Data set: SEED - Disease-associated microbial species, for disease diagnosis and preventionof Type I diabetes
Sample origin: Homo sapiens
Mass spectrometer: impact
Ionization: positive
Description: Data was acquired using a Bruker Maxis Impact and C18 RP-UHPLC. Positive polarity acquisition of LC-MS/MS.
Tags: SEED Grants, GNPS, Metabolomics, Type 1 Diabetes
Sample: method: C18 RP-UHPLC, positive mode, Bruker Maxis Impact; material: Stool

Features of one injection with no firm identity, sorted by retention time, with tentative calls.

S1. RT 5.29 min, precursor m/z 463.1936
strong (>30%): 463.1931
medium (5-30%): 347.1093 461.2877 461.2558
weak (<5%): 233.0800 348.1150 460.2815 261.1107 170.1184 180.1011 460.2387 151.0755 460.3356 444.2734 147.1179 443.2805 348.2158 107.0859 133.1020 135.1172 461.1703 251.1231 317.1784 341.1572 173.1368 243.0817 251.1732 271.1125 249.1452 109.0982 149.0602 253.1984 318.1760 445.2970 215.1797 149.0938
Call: Likely formula C22H32O9 ([M+Na]+, ion C22H32NaO9+). A better scan would help confirm this. Estimated probability 0.83.
Peaks:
  107.0859 C8H11+
  133.1020 C10H13+
  135.1172 C10H15+
  147.1179 C11H15+
  149.0602 C9H9O2+
  151.0755 C9H11O2+
  249.1452 C13H22NaO3+
  251.1231 C12H20NaO4+
  253.1984 C19H25+
  271.1125 C11H20NaO6+
  317.1784 C19H25O4+
  347.1093 C16H20NaO7+
  463.1931 C22H32NaO9+ (precursor)

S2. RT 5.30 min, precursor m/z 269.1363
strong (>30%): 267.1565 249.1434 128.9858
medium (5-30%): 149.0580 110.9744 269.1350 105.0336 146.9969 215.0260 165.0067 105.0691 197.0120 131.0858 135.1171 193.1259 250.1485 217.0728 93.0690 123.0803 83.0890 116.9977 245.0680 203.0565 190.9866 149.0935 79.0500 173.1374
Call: Ion formula probably C14H21O5+. A better scan would help confirm this. Much of the strong signal is not assigned to this ion.

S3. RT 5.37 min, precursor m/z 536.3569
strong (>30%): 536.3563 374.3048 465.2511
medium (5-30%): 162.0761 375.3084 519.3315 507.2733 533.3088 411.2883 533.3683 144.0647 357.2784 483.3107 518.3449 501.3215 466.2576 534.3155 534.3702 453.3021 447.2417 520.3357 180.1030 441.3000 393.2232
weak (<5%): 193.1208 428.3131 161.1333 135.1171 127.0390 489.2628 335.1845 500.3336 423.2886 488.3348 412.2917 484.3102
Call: Ion formula probably C30H50NO7+. Estimated probability 0.53.
Structure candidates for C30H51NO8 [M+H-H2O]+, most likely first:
  CC(CCC(=O)O)C1CCC2C3C(O)CC4CC(NC(C=O)C(O)C(O)C(O)CO)CCC4(C)C3CCC12C (20%)
  not listed (80%)
Peaks:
  127.0390 C6H7O3+
  135.1171 C10H15+
  144.0647 C6H10NO3+
  161.1333 C12H17+
  162.0761 C6H12NO4+
  180.1030 C10H14NO2+
  193.1208 C12H17O2+
  335.1845 C19H27O5+
  357.2784 C24H37O2+
  374.3048 C24H40NO2+
  393.2232 C22H33O6+
  411.2883 C27H39O3+
  423.2886 C28H39O3+
  441.3000 C28H41O4+
  453.3021 C29H41O4+
  483.3107 C30H43O5+
  484.3102 C29H42NO5+
  488.3348 C29H46NO5+
  500.3336 C30H46NO5+
  501.3215 C30H45O6+
  518.3449 C30H48NO6+
  519.3315 C30H47O7+
  536.3563 C30H50NO7+ (precursor)

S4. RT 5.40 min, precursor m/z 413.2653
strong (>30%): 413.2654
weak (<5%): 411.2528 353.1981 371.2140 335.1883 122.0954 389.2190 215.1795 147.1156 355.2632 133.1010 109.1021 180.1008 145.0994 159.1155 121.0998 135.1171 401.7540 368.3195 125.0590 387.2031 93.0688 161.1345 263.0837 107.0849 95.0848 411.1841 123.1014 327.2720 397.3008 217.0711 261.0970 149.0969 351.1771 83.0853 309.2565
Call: Composition C24H38NaO4+; not identified further. Another ion of the same compound would help confirm this.

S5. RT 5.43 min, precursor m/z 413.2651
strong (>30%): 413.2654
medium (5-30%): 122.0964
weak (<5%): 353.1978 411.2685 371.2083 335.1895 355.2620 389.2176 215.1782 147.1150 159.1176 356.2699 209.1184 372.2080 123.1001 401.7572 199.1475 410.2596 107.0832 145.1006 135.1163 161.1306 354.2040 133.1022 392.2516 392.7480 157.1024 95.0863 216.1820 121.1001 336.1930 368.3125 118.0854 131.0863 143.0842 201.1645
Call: Likely formula C24H38O4 ([M+Na]+, ion C24H38NaO4+).

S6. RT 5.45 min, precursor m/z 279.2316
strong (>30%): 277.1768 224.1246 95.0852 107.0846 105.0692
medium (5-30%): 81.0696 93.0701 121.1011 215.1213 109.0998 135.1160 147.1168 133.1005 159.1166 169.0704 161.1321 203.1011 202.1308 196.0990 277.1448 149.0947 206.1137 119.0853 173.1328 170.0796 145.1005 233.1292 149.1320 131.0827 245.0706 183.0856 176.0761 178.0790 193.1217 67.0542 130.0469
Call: Composition C18H31O2+; not identified further.

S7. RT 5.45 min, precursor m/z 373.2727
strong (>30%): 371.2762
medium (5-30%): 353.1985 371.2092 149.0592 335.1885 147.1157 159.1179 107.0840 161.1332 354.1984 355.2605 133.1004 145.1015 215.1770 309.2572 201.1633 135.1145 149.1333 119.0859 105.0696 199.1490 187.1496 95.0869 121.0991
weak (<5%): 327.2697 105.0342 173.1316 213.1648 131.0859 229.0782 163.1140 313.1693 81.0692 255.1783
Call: Ion formula probably C24H37O3+. Much of the strong signal is not assigned to this ion.

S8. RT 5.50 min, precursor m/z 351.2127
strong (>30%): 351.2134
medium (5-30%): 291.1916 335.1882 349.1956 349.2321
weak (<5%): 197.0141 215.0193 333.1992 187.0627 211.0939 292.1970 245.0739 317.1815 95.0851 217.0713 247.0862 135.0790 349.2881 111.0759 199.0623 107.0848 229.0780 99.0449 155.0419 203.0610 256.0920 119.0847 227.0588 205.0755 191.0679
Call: Ion formula probably C20H31O5+. A better scan would help confirm this.

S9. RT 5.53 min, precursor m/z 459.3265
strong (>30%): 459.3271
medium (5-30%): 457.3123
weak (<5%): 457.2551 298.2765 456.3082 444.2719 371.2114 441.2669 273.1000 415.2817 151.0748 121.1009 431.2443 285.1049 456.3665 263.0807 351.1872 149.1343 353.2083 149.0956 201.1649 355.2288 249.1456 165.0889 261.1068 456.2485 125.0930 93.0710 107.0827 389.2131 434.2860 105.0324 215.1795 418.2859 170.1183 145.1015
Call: Small ions: 149.1343 C11H17+, 93.0710 C7H9+.

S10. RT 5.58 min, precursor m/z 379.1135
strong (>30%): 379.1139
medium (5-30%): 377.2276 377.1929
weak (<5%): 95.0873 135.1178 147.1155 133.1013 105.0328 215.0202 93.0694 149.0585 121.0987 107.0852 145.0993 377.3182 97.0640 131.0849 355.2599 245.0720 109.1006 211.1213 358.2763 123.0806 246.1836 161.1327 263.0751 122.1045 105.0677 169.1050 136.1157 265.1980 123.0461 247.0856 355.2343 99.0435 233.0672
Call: Small ions: 135.1178 C10H15+, 95.0873 C7H11+.

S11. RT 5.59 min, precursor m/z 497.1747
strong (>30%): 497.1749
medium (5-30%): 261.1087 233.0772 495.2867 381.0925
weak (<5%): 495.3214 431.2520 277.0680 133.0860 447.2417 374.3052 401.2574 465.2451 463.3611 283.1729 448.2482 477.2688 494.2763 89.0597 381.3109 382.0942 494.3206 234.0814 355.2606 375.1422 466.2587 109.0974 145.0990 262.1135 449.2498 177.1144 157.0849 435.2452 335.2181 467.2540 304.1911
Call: Ion formula probably C25H30NaO9+. A better scan would help confirm this.

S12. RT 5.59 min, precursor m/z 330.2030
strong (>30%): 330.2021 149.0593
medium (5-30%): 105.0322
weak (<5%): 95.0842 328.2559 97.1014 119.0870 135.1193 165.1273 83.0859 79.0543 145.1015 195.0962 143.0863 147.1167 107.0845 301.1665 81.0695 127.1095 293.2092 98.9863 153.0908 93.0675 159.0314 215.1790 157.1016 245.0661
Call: Small ions: 97.1014 C7H13+, 83.0859 C6H11+.

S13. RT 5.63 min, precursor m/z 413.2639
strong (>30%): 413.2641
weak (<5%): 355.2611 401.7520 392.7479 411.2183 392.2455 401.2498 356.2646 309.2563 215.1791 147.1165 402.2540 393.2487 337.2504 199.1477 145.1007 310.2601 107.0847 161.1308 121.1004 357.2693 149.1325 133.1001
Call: Composition C24H38NaO4+; not identified further. A better scan would help confirm this.

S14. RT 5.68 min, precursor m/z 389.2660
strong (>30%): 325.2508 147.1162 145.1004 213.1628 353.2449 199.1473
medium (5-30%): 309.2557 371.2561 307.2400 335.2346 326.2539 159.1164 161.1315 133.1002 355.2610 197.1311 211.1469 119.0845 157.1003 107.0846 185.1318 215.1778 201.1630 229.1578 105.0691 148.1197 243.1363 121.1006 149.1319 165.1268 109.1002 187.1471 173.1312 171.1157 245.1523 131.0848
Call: Composition C24H37O4+; not identified further. Class: Steroids and steroid derivatives. A better scan would help confirm this. Estimated probability 0.98.
Peaks:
  105.0691 C8H9+
  107.0846 C8H11+
  109.1002 C8H13+
  119.0845 C9H11+
  121.1006 C9H13+
  131.0848 C10H11+
  133.1002 C10H13+
  145.1004 C11H13+
  147.1162 C11H15+
  149.1319 C11H17+
  157.1003 C12H13+
  159.1164 C12H15+
  161.1315 C12H17+
  165.1268 C11H17O+
  171.1157 C13H15+
  173.1312 C13H17+
  185.1318 C14H17+
  187.1471 C14H19+
  197.1311 C15H17+
  199.1473 C15H19+
  201.1630 C15H21+
  211.1469 C16H19+
  213.1628 C16H21+
  215.1778 C16H23+
  229.1578 C16H21O+
  243.1363 C16H19O2+
  245.1523 C16H21O2+
  307.2400 C23H31+
  309.2557 C23H33+
  325.2508 C23H33O+
  335.2346 C24H31O+
  353.2449 C24H33O2+
  371.2561 C24H35O3+

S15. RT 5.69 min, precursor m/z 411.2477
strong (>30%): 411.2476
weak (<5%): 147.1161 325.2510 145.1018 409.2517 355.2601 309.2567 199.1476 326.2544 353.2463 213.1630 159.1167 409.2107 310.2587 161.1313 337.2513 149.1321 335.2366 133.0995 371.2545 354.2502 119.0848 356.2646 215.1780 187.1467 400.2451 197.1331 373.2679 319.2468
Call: [M+Na]+ of C24H36O4; a weak lead is 3,12-Diketocholanic acid, CC(CCC(=O)O)C1CCC2C3CCC4CC(=O)CCC4(C)C3CC(=O)C12C or something close to it. Class: Steroids and steroid derivatives. A better scan would help confirm this. Estimated probability 0.50.
Structure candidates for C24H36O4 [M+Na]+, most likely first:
  3,12-Diketocholanic acid, CC(CCC(=O)O)C1CCC2C3CCC4CC(=O)CCC4(C)C3CC(=O)C12C (36%)
  3,7-Diketocholanic acid, CC(CCC(=O)O)C1CCC2C3C(=O)CC4CC(=O)CCC4(C)C3CCC12C (5%)
  not listed (59%)
Peaks:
  145.1018 C11H13+
  159.1167 C12H15+
  197.1331 C15H17+
  325.2510 C21H34NaO+
  337.2513 C22H34NaO+
  411.2476 C24H36NaO4+ (precursor)

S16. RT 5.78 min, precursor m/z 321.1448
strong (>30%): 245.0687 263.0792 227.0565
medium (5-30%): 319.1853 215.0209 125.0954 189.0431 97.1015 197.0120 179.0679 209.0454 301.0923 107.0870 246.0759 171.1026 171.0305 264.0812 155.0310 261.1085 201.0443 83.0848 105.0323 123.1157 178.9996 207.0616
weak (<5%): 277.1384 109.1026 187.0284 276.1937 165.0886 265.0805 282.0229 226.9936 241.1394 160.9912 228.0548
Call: Small ions: 107.0870 C8H11+, 97.1015 C7H13+, 83.0848 C6H11+. Candidate ion formulas, none certain: C16H21N2O5+ (72% of fragment height).
